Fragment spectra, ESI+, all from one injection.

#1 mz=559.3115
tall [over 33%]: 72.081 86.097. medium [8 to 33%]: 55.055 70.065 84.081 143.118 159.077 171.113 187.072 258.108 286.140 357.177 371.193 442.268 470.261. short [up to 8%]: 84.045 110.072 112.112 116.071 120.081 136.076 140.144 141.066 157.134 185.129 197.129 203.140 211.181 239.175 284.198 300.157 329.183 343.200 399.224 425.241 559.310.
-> Assigned ions: 86.097 C5H12N+, 72.081 C4H10N+. Likely formula C24H42N6O9 ([M+H]+, ion C24H43N6O9+). Confidence 0.90. Retention time: 3.5 min.

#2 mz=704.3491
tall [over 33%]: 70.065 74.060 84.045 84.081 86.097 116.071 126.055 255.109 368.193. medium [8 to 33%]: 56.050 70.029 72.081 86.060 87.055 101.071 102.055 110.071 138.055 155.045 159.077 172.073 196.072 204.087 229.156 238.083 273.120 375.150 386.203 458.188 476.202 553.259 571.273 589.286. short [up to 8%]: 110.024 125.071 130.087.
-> By mass alone: 126.055 C6H8NO2+, 116.071 C5H10NO2+, 86.097 C5H12N+, 84.081 C5H10N+, 84.045 C4H6NO+, 74.060 C3H8NO+, 70.065 C4H8N+, 56.050 C3H6N+. Commonly read as 86.097 (leucine or isoleucine immonium), 84.081 (lysine or pipecolate immonium), 84.045 (glutamate or glutamine fragment), though other structures fit. Retention time: 3.5 min.

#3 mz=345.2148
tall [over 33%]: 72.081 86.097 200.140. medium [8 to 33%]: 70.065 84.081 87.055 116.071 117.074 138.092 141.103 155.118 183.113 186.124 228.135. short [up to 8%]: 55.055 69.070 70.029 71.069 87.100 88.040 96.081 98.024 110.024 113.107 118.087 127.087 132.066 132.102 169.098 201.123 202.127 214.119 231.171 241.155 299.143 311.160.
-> Fragments: 200.140 C9H18N3O2+, 86.097 C5H12N+. Tentatively Asn-Ile-Val, CCC(C)C(NC(=O)C(N)CC(N)=O)C(=O)NC(C(=O)O)C(C)C or a related isomer (C15H28N4O5, [M+H]+). Confidence 0.52. Retention time: 3.6 min.
Structure candidates for C15H28N4O5 [M+H]+, most likely first: Asn-Ile-Val, CCC(C)C(NC(=O)C(N)CC(N)=O)C(=O)NC(C(=O)O)C(C)C 0.29; Asn-Leu-Val, CC(C)CC(NC(=O)C(N)CC(N)=O)C(=O)NC(C(=O)O)C(C)C 0.07; none of these 0.64

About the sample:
Species: Mus musculus
Acquired on: Q Exactive
This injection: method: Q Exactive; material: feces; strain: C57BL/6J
Dataset: Hyperglycemic Gut Antibiotic Resilience
